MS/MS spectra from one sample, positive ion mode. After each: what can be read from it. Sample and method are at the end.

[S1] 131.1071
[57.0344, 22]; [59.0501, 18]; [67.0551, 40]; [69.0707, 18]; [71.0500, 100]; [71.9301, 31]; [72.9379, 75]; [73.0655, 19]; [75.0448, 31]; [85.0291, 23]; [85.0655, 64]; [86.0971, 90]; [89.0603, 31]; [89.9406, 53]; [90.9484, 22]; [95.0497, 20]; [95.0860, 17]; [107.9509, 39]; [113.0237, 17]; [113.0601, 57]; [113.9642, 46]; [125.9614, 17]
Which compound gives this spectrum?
Mass differences fit 2 H2O to 95.0860, C3H6 to 89.0603, C2H6O to 85.0655, C4H8 to 75.0448. By mass alone: 89.0603 C4H9O2+, 86.0971 C5H12N+, 85.0655 C5H9O+, 75.0448 C3H7O2+, 73.0655 C4H9O+, 71.0500 C4H7O+, 69.0707 C5H9+, 59.0501 C3H7O+, 57.0344 C3H5O+. Retention 6.9 min.

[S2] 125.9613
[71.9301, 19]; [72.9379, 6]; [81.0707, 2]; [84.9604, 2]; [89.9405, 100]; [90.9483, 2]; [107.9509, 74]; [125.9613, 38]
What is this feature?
Likely inorganic or metal-containing ion. Retention 6.2 min.

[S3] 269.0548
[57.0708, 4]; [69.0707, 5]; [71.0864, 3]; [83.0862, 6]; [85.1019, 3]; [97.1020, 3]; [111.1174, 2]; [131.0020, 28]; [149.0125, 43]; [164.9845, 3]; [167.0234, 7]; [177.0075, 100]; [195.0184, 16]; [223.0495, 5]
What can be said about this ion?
Likely metal adduct ion. Retention 6.3 min.

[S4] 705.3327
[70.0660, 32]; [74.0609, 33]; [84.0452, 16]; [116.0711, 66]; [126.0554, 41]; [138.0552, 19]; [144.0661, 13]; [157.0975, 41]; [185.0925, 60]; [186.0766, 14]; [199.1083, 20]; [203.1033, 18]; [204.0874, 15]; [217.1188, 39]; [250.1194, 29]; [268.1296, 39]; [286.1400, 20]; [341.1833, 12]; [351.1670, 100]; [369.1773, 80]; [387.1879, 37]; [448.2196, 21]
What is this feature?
By mass alone: 144.0661 C6H10NO3+, 116.0711 C5H10NO2+, 84.0452 C4H6NO+, 74.0609 C3H8NO+, 70.0660 C4H8N+. Retention 7.1 min.

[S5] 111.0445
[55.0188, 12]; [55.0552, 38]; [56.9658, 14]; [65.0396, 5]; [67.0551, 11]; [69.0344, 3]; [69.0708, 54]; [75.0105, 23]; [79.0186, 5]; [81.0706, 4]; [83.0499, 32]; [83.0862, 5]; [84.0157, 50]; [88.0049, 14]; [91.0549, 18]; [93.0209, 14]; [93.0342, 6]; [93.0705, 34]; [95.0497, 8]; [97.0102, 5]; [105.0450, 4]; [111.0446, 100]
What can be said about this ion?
Ion formula probably C6H7O2+. This scan alone may not settle the call. Retention 6.1 min.

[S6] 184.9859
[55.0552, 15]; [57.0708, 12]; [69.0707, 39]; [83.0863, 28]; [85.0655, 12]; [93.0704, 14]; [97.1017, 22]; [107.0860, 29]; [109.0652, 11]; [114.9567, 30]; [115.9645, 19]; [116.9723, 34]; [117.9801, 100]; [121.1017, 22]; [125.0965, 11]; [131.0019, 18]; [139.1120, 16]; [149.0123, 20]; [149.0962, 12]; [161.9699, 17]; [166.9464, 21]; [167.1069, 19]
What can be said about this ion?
Unassigned. Retention 6.4 min.

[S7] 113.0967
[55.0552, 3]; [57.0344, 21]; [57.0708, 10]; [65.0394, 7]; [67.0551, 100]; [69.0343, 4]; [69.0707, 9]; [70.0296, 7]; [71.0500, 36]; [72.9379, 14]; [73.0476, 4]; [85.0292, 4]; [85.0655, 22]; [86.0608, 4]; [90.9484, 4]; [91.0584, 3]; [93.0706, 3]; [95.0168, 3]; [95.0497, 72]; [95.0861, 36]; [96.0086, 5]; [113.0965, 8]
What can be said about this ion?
C7H13O+; most likely C7H12O as [M+H]+. No structure assigned. Retention 6.9 min.
Chance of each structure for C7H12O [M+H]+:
- 4-Heptenal, CCC=CCCC=O: 8%
- 1-Hepten-3-one, C=CC(=O)CCCC: 4%
- 3-ethylpenta-1,4-dien-3-ol, C=CC(O)(C=C)CC: 4%
- 1,6-Heptadien-4-ol, C=CCC(O)CC=C: 3%
- other: 81%
Peaks:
- 113.0965 = C7H13O+ precursor
- 95.0861 = C7H11+ (loss of H2O)
- 85.0655 = C5H9O+ (loss of C2H4)
- 71.0500 = C4H7O+ (loss of C3H6)
- 69.0707 = C5H9+ (loss of C2H4O)
- 67.0551 = C5H7+ (loss of C2H6O)
- 65.0394 = C5H5+ (loss of C2H8O)
- 57.0708 = C4H9+ (loss of C3H4O)
- 57.0344 = C3H5O+ (loss of C4H8)

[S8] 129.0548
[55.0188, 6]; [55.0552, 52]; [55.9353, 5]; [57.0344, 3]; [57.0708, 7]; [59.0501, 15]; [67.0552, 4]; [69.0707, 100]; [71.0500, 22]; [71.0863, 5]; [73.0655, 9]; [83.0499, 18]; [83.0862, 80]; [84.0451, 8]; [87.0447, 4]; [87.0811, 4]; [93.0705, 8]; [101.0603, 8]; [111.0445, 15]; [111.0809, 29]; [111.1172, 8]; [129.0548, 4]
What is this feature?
C6H9O3+; most likely C6H8O3 as [M+H]+. No structure assigned. Retention 6.3 min.
Peaks:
- 129.0548 = C6H9O3+ precursor
- 111.0445 = C6H7O2+ (loss of H2O)
- 101.0603 = C5H9O2+ (loss of CO)
- 87.0447 = C4H7O2+ (loss of C2H2O)
- 83.0499 = C5H7O+ (loss of CH2O2)
- 73.0655 = C4H9O+ (loss of C2O2)
- 71.0500 = C4H7O+ (loss of C2H2O2)
- 67.0552 = C5H7+ (loss of CH2O3)
- 59.0501 = C3H7O+ (loss of C3H2O2)
- 57.0708 = C4H9+ (loss of C2O3)
- 55.0552 = C4H7+ (loss of C2H2O3)
- 55.0188 = C3H3O+ (loss of C3H6O2)

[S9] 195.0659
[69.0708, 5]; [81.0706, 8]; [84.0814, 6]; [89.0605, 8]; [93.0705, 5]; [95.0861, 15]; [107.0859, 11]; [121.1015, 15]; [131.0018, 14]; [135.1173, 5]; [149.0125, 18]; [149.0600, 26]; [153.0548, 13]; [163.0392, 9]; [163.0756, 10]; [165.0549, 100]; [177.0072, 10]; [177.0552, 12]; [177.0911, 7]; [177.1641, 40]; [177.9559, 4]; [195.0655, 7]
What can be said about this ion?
C10H11O4+; most likely C10H10O4 as [M+H]+. No structure assigned. Retention 7.0 min.
Peaks:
- 195.0655 = C10H11O4+ precursor
- 177.0552 = C10H9O3+ (loss of H2O)
- 165.0549 = C9H9O3+ (loss of CH2O)
- 163.0392 = C9H7O3+ (loss of CH4O)
- 153.0548 = C8H9O3+ (loss of C2H2O)
- 149.0600 = C9H9O2+ (loss of CH2O2)
- 107.0859 = C8H11+ (loss of C2O4)
- 95.0861 = C7H11+ (loss of C3O4)
- 93.0705 = C7H9+
- 81.0706 = C6H9+

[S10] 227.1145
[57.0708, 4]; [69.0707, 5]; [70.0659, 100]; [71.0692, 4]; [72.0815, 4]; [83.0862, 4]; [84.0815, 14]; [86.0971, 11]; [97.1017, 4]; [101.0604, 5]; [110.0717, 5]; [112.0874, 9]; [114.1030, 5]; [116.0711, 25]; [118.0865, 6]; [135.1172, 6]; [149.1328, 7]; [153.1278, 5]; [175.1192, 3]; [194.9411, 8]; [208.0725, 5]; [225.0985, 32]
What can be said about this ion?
Ion formula probably C9H15N4O3+. The call may need more than this one scan. Retention 7.0 min.
Peaks:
- 118.0865 = C5H12NO2+
- 116.0711 = C5H10NO2+
- 114.1030 = C5H12N3+
- 112.0874 = C5H10N3+
- 110.0717 = C5H8N3+
- 101.0604 = C5H9O2+
- 86.0971 = C5H12N+
- 84.0815 = C5H10N+
- 70.0659 = C4H8N+
- 69.0707 = C5H9+

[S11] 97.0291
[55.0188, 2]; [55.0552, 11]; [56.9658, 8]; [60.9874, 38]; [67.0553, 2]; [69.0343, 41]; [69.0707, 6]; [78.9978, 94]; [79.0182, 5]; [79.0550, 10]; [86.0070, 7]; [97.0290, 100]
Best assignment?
Ion formula probably C5H5O2+. This ion alone may not settle the call. Retention 7.0 min.

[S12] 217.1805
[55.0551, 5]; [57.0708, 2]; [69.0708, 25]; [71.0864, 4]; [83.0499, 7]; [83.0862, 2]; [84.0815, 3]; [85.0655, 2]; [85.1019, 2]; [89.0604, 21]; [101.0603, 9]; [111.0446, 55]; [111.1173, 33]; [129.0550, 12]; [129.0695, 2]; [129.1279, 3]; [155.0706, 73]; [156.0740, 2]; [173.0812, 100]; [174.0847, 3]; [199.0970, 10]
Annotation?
C12H25O3+; most likely C12H24O3 as [M+H]+. No structure assigned. Retention 6.8 min.

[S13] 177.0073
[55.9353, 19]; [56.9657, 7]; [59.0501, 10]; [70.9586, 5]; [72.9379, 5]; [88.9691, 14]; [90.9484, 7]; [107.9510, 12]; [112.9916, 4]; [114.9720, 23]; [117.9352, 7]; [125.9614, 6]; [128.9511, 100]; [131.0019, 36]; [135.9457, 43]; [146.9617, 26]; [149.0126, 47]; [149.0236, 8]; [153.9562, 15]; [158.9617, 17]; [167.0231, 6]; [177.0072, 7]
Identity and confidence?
Likely inorganic or metal-containing ion. Retention 6.4 min.

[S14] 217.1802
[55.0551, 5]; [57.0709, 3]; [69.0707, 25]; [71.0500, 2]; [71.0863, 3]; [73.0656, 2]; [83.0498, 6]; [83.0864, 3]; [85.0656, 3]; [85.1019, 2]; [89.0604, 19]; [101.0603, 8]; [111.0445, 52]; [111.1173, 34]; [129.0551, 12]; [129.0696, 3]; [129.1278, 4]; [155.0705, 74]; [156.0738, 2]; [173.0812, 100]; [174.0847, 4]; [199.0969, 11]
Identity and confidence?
C12H25O3+; most likely C12H24O3 as [M+H]+. No structure assigned. Retention 6.1 min.

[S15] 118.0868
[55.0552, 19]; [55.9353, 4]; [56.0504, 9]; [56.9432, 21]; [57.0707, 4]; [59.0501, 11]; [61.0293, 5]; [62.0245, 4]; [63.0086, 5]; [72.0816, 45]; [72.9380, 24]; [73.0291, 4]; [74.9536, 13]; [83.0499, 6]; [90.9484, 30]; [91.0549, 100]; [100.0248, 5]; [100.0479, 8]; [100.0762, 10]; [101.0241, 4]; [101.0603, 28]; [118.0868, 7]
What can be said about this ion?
Composition C5H12NO2+; not identified further. Much of the strong signal is not assigned to this ion. Retention 7.0 min.

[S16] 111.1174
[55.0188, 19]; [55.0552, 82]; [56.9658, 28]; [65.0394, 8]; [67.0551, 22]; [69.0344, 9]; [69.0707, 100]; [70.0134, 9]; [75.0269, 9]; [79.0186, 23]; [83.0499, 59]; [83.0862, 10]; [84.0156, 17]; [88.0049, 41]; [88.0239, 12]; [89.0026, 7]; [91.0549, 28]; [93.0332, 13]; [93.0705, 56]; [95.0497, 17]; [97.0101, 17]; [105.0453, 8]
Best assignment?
Composition C8H15+; not identified further. Retention 6.9 min.

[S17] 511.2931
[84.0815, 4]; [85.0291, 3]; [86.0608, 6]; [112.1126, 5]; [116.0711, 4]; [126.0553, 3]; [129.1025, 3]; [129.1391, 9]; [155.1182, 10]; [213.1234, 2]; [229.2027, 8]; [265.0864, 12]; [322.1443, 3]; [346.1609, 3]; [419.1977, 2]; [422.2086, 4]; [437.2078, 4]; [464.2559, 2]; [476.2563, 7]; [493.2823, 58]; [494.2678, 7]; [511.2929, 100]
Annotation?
Ranked ion formulas (unconfirmed): C28H39N4O5+ (97% of fragment height). If right, neutral C28H38N4O5, [M+H]+. If C28H39N4O5+: fragments: 494.2678 C28H36N3O5+, 493.2823 C28H37N4O4+, 476.2563 C28H34N3O4+, 437.2078 C25H29N2O5+, 422.2086 C24H28N3O4+, 419.1977 C25H27N2O4+, 322.1443 C20H20NO3+, 265.0864 C17H13O3+, 229.2027 C11H25N4O+, 155.1182 C8H15N2O+, 129.1391 C7H17N2+, 129.1025 C6H13N2O+, 126.0553 C6H8NO2+, 116.0711 C5H10NO2+, 112.1126 C7H14N+, 86.0608 C4H8NO+, 85.0291 C4H5O2+, 84.0815 C5H10N+. Mass differences fit NH3 to 494.2678, H2O to 493.2823, H2O + NH3 to 476.2563. Retention 6.8 min.

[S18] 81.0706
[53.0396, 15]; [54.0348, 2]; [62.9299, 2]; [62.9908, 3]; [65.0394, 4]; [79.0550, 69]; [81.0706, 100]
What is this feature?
Composition C6H9+; not identified further. Retention 6.3 min.

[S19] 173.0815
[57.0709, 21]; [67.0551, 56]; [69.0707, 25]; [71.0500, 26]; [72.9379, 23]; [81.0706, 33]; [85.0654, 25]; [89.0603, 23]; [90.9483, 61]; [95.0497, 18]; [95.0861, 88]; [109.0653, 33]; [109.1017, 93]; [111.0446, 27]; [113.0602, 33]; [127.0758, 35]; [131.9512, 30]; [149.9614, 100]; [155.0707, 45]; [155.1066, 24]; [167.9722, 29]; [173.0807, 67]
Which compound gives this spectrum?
C8H13O4+; most likely C8H12O4 as [M+H]+. No structure assigned. Retention 6.9 min.
Peaks:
- 173.0807 = C8H13O4+ precursor
- 155.0707 = C8H11O3+ (loss of H2O)
- 127.0758 = C7H11O2+ (loss of CH2O2)
- 113.0602 = C6H9O2+ (loss of C2H4O2)
- 111.0446 = C6H7O2+ (loss of C2H6O2)
- 109.0653 = C7H9O+ (loss of CH2O2 + H2O)
- 95.0861 = C7H11+ (loss of CH2O4)
- 95.0497 = C6H7O+ (loss of C2H6O3)
- 89.0603 = C4H9O2+ (loss of C4H4O2)
- 85.0654 = C5H9O+ (loss of C3H4O3)
- 81.0706 = C6H9+ (loss of C2H4O4)
- 71.0500 = C4H7O+
- 69.0707 = C5H9+
- 67.0551 = C5H7+
- 57.0709 = C4H9+

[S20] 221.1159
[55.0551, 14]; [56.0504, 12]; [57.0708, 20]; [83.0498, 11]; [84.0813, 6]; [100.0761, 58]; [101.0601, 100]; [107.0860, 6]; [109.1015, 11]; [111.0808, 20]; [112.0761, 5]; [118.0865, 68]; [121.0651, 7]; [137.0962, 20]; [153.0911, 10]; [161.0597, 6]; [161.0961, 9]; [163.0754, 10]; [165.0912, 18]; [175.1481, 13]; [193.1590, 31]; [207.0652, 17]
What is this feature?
Ion formula probably C13H17O3+. The call may need more than this one scan. Retention 7.0 min.
Peaks:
- 165.0912 = C10H13O2+ (loss of C3H4O)
- 163.0754 = C10H11O2+ (loss of C3H6O)
- 161.0961 = C11H13O+ (loss of C2H4O2)
- 161.0597 = C10H9O2+ (loss of C3H8O)
- 153.0911 = C9H13O2+ (loss of C4H4O)
- 137.0962 = C9H13O+ (loss of C4H4O2)
- 121.0651 = C8H9O+
- 111.0808 = C7H11O+
- 109.1015 = C8H13+
- 107.0860 = C8H11+
- 101.0601 = C5H9O2+
- 83.0498 = C5H7O+
- 57.0708 = C4H9+
- 55.0551 = C4H7+

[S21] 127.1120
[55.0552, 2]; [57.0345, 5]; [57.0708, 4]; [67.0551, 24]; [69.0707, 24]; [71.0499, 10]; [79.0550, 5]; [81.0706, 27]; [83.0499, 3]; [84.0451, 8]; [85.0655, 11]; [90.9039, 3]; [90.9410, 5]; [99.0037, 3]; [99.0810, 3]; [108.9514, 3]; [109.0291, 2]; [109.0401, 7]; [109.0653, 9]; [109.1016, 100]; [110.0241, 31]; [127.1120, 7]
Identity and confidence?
C8H15O+; most likely C8H14O as [M+H]+. No structure assigned. Retention 6.4 min.
Peaks:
- 127.1120 = C8H15O+ precursor
- 109.1016 = C8H13+ (loss of H2O)
- 85.0655 = C5H9O+ (loss of C3H6)
- 81.0706 = C6H9+ (loss of C2H6O)
- 79.0550 = C6H7+ (loss of C2H8O)
- 71.0499 = C4H7O+ (loss of C4H8)
- 69.0707 = C5H9+ (loss of C3H6O)
- 67.0551 = C5H7+ (loss of C3H8O)
- 57.0345 = C3H5O+ (loss of C5H10)

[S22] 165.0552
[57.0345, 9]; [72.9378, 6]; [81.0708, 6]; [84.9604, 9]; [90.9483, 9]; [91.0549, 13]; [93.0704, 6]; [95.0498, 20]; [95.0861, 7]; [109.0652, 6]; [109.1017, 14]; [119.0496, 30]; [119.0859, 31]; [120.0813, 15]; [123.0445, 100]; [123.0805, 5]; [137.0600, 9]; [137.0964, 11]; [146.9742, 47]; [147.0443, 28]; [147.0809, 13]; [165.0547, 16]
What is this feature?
Mass differences fit H2O to 147.0443, C2H2O to 123.0445, CH2O2 to 119.0496, C2H2O3 to 91.0549. By mass alone: 95.0498 C6H7O+, 93.0704 C7H9+, 91.0549 C7H7+, 57.0345 C3H5O+. Retention 6.7 min.

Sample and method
Organism: Mus musculus
Instrument: Q-Exactive
Study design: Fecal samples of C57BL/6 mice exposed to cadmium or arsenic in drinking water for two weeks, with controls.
Strain: C57BL/6
Time: 2 weeks exposure
Medium: drinking water
Material: feces
Method: nanoLC Q-Exactive positive DDA
Study: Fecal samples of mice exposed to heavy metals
